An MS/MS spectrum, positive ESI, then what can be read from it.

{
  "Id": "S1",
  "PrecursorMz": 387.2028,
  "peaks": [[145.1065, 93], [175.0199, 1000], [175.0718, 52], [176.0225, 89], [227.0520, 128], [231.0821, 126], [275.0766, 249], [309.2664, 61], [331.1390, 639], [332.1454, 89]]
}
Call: Precursor loses C4H8 to 331.1390. Tentative formulas, best first: C20H27N4O4+ (81% of fragment height). RT = 7.9 min

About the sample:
Organism: Homo sapiens
Mass spectrometer: maXis
Study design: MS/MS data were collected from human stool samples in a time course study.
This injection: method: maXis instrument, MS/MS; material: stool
Dataset: Human Stool Study from Human Stool
Keywords: Human, Time Course, Stool
